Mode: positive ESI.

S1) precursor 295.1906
55.0548  83 C4H7+ / 67.0546  71 C5H7+ / 69.0702  114 C5H9+ / 80.9481  187 / 81.0700  94 C6H9+ / 83.0857  122 C6H11+ / 90.9767  999 / 93.0700  83 C7H9+ / 95.0856  150 C7H11+ / 97.0649  159 C6H9O+ / 99.0442  240 C5H7O2+ / 107.0857  111 C8H11+ / 109.1014  256 C8H13+ / 119.0858  105 C9H11+ / 121.1014  216 / 123.0807  551 / 123.1171  101 C9H15+ / 137.0966  119 C9H13O+ / 149.1326  109 C11H17+ / 158.9641  472 / 277.2167  91 / 279.2317  105
Ion formula probably C17H27O4+. Estimated probability 0.76. Observed at 292 s.

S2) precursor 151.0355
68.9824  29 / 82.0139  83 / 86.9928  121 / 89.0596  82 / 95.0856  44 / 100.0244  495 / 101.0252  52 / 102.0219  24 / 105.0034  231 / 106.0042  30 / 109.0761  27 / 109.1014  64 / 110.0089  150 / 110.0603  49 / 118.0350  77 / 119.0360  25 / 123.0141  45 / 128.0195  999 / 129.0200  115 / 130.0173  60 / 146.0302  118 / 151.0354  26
Reads as magnesium adduct ion (MgC5H7N2O2+). Estimated probability 0.79. Observed at 293 s.

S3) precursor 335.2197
80.9480  217 / 83.0856  59 C6H11+ / 85.0647  45 C5H9O+ / 90.9768  77 / 91.0519  40 / 91.8887  92 / 95.0857  88 C7H11+ / 97.0648  73 C6H9O+ / 99.0441  136 C5H7O2+ / 105.0640  39 / 109.1013  76 C8H13+ / 111.0807  41 C7H11O+ / 121.1012  56 / 123.0806  241 / 123.1172  63 C9H15+ / 133.1015  51 C10H13+ / 135.1170  70 C10H15+ / 137.0964  62 C9H13O+ / 233.2102  40 / 247.2039  76 C15H28NaO+ / 263.7944  42 / 335.2197  999 precursor
Ion C18H32NaO4+, likely [M+Na]+ of C18H32O4; structure open. A better scan would help confirm this. Estimated probability 0.88. Observed at 295 s.

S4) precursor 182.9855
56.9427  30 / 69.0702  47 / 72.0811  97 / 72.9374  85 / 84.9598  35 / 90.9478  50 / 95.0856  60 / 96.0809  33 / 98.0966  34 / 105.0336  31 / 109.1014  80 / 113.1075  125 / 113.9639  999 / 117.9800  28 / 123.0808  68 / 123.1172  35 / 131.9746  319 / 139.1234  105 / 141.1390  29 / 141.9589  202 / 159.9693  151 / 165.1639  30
Likely inorganic or metal-containing ion. Estimated probability 0.80. Observed at 297 s.

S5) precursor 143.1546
58.0656  50 C3H8N+ / 62.9294  87 / 72.0811  426 C4H10N+ / 79.0180  119 / 84.9598  308 / 85.0648  60 / 85.0761  69 C4H9N2+ / 86.0965  78 C5H12N+ / 88.0231  52 / 98.0601  42 / 98.0965  100 C6H12N+ / 100.1121  999 C6H14N+ / 101.0711  56 / 101.1156  35 / 102.9704  57 / 103.9557  137 / 113.1075  41 C6H13N2+ / 114.1154  701 / 115.1187  60 / 116.9721  38 / 121.9664  580 / 143.1546  163 precursor
Ion C8H19N2+, likely [M+H]+ of C8H18N2; structure open. Estimated probability 0.81. Observed at 299 s.

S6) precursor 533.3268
81.0701  92 C6H9+ / 83.0492  92 C5H7O+ / 85.0651  97 C5H9O+ / 95.0855  189 C7H11+ / 97.0649  301 C6H9O+ / 99.0442  217 C5H7O2+ / 109.1014  135 C8H13+ / 113.0600  104 C6H9O2+ / 123.0806  147 / 126.0223  999 C2H8NO3S+ / 145.1015  80 C11H13+ / 147.1171  82 C11H15+ / 159.1167  111 C12H15+ / 161.1324  75 C12H17+ / 208.0640  149 C7H14NO4S+ / 319.2424  140 / 337.2530  225 / 338.2569  82 / 462.2669  509 C26H40NO4S+ / 463.2707  114 / 480.2779  118 C26H42NO5S+ / 481.2807  79
[M+NH4]+ of C26H45NO7S; probably Taurocholic acid, CC(CCC(=O)NCCS(=O)(=O)O)C1CCC2C3C(O)CC4CC(O)CCC4(C)C3CC(O)C12C or a near isomer. Likely class: Steroids and steroid derivatives. Estimated probability 0.75. Observed at 300 s.

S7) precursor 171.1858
55.0547  24 / 72.0447  52 / 72.0811  66 C4H10N+ / 83.0856  21 / 86.0965  57 C5H12N+ / 88.9527  49 / 89.0711  72 / 93.0698  14 / 95.0858  12 / 100.1121  999 C6H14N+ / 101.1154  47 / 109.1015  16 / 111.0805  37 / 113.1073  56 C6H13N2+ / 125.0964  17 / 126.1108  13 / 128.1436  50 C8H18N+ / 142.1467  287 / 143.1500  21 / 148.0276  19 / 150.0143  15 / 171.1858  95 precursor
Ion C10H23N2+, likely [M+H]+ of C10H22N2; structure open. Estimated probability 0.88. Observed at 302 s.
Candidates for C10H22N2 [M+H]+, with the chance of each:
- 17% N,N,N',N'-tetraethylethene-1,2-diamine, CCN(C=CN(CC)CC)CC
- 83% not listed

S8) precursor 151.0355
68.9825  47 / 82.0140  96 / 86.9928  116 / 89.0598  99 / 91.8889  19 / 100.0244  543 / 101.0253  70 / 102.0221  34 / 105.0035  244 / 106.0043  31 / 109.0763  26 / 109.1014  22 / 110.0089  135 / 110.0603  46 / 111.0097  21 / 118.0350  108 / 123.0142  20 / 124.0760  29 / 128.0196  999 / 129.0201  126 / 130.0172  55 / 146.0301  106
Reads as magnesium adduct ion (MgC5H7N2O2+). Estimated probability 0.79. Observed at 304 s.

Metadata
Sample origin: Mus musculus
Mass spectrometer: Q Exactive
Sample metadata: material: feces; treatment: mono-colonized with Parabacteroides goldsteinii
Dataset: Mono-Colonized GF Reporter Mice
Tags: Germ-free, Mouse
